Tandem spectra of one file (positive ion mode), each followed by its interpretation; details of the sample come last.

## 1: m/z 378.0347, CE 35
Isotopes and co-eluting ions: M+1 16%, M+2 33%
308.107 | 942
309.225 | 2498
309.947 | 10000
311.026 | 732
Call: Likely inorganic or metal-containing ion. Estimated probability 0.80. tR 651 s.

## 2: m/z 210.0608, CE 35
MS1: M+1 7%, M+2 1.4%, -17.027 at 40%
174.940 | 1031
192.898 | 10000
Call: Likely inorganic or metal-containing ion. A better scan would help confirm this. Estimated probability 0.78. tR 540 s.

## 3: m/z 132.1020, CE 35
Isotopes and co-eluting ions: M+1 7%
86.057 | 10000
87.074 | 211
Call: The ion is C6H14NO2+. Some main peaks are unassigned, so the spectrum may be mixed. tR 699 s.

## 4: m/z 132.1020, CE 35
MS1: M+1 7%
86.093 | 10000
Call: The ion is C6H14NO2+. A better scan would help confirm this. tR 700 s.

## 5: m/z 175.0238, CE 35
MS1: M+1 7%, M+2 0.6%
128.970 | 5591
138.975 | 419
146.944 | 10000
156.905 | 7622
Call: Likely inorganic or metal-containing ion. Estimated probability 0.65. tR 581 s.

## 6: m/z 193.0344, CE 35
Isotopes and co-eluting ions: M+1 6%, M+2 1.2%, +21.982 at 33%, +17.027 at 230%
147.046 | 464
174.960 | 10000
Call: Likely inorganic or metal-containing ion. A better scan would help confirm this. Estimated probability 0.78. tR 582 s.

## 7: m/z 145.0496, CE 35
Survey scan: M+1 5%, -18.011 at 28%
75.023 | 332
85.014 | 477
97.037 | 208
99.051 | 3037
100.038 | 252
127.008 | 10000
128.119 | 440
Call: Tentative composition C6H9O4+. A better scan would help confirm this. Some main peaks are unassigned, so the spectrum may be mixed. tR 629 s.

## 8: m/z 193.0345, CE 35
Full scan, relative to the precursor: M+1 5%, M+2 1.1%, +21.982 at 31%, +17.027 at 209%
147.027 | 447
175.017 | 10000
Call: Tentative composition C6H9O7+. Some main peaks are unassigned, so the spectrum may be mixed. tR 578 s.

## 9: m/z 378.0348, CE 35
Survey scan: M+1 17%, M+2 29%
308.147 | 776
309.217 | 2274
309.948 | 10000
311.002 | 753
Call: Likely inorganic or metal-containing ion. A better scan would help confirm this. Estimated probability 0.78. tR 628 s.

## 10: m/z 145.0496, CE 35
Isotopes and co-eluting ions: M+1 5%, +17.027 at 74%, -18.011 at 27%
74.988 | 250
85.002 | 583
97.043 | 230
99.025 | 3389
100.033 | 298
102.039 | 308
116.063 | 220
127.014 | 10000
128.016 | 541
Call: Tentative composition C6H9O4+. A better scan would help confirm this. Some main peaks are unassigned, so the spectrum may be mixed. tR 596 s.

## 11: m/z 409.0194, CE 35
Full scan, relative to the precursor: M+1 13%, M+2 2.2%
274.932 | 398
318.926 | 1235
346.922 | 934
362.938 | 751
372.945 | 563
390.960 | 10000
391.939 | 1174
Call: Likely inorganic or metal-containing ion. Estimated probability 0.80. tR 536 s.

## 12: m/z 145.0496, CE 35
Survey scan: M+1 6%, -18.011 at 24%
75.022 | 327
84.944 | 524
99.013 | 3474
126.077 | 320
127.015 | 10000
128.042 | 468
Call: Tentative composition C6H9O4+. A better scan would help confirm this. Some main peaks are unassigned, so the spectrum may be mixed. tR 668 s.

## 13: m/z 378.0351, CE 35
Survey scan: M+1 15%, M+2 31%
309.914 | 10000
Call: Likely inorganic or metal-containing ion. A better scan would help confirm this. Estimated probability 0.78. tR 556 s.

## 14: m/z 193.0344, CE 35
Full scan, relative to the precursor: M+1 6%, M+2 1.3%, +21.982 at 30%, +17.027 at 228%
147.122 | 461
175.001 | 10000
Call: Likely inorganic or metal-containing ion. A better scan would help confirm this. Estimated probability 0.78. tR 579 s.

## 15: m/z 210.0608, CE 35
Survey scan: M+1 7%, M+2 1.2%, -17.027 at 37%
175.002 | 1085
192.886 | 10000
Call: Likely inorganic or metal-containing ion. A better scan would help confirm this. Estimated probability 0.78. tR 539 s.

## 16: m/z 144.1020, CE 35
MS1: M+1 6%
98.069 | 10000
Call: Tentative composition C7H14NO2+. Some main peaks are unassigned, so the spectrum may be mixed. tR 561 s.

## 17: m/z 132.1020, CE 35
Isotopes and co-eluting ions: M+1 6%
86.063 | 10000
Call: The ion is C6H14NO2+. A better scan would help confirm this. Some main peaks are unassigned, so the spectrum may be mixed. tR 702 s.

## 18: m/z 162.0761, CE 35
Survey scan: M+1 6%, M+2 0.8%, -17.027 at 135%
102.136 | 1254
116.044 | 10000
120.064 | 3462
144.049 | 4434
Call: Tentative composition C6H12NO4+. Some main peaks are unassigned, so the spectrum may be mixed. tR 596 s.

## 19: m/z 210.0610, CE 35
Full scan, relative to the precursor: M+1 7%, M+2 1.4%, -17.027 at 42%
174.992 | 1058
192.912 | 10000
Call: Likely inorganic or metal-containing ion. A better scan would help confirm this. Estimated probability 0.78. tR 537 s.

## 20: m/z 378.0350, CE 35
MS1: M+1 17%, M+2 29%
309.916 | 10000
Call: Likely inorganic or metal-containing ion. A better scan would help confirm this. Estimated probability 0.78. tR 550 s.

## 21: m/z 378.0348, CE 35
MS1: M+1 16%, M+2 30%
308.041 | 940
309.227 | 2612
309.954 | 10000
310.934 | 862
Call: Likely inorganic or metal-containing ion. A better scan would help confirm this. Estimated probability 0.78. tR 673 s.

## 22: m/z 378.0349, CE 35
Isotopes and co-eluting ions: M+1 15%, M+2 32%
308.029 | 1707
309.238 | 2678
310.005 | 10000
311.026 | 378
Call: Likely inorganic or metal-containing ion. A better scan would help confirm this. Estimated probability 0.78. tR 591 s.

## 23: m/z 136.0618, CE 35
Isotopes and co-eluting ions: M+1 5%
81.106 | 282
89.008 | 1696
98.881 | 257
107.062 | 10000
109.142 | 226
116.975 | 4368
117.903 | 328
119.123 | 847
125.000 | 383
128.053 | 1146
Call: Tentative composition C5H6N5+. Some main peaks are unassigned, so the spectrum may be mixed. tR 575 s.

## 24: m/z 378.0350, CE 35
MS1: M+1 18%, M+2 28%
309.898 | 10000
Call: Likely inorganic or metal-containing ion. A better scan would help confirm this. Estimated probability 0.78. tR 588 s.

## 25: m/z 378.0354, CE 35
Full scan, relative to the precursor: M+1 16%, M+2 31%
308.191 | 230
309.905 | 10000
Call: Likely inorganic or metal-containing ion. A better scan would help confirm this. Estimated probability 0.78. tR 554 s.

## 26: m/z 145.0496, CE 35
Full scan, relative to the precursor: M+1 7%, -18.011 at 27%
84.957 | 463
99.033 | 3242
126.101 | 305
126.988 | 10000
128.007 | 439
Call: Tentative composition C6H9O4+. Some main peaks are unassigned, so the spectrum may be mixed. tR 690 s.

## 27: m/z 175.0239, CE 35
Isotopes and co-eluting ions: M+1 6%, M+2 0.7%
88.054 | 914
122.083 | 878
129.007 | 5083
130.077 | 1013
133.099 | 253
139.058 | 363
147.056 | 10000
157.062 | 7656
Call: Likely inorganic or metal-containing ion. A better scan would help confirm this. Estimated probability 0.78. tR 538 s.

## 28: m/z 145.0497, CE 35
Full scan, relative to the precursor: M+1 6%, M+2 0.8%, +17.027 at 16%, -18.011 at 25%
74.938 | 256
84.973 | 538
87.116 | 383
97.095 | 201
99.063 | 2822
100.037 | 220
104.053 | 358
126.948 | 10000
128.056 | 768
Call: The ion is C6H9O4+. Some main peaks are unassigned, so the spectrum may be mixed. tR 570 s.

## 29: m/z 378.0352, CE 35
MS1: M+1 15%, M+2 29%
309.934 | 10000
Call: Likely inorganic or metal-containing ion. A better scan would help confirm this. Estimated probability 0.78. tR 547 s.

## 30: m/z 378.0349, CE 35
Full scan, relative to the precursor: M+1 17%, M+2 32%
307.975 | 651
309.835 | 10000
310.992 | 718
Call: Likely inorganic or metal-containing ion. A better scan would help confirm this. Estimated probability 0.78. tR 650 s.

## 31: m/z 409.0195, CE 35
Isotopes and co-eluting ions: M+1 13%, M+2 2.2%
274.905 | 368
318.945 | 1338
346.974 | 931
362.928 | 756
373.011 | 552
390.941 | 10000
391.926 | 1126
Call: Likely inorganic or metal-containing ion. A better scan would help confirm this. Estimated probability 0.78. tR 582 s.

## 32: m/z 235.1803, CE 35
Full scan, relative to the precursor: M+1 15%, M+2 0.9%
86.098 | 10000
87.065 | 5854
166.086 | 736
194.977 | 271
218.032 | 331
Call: Tentative composition C14H23N2O+. Some main peaks are unassigned, so the spectrum may be mixed. tR 656 s.

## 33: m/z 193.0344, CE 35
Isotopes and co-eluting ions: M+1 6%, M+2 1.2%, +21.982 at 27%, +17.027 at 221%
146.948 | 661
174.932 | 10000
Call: Likely inorganic or metal-containing ion. A better scan would help confirm this. Estimated probability 0.78. tR 581 s.

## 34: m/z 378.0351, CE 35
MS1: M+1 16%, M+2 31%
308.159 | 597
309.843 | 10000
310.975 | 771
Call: Likely inorganic or metal-containing ion. A better scan would help confirm this. Estimated probability 0.78. tR 697 s.

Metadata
Listed for the study as a whole: Jatropha curcas, blank sample
Mass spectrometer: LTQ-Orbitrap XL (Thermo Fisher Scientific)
This injection: tissue: fruit; organism: Jatropha curcas; isolate: KDRI2022_SE15_JC0004; dev stage: stage 4
Data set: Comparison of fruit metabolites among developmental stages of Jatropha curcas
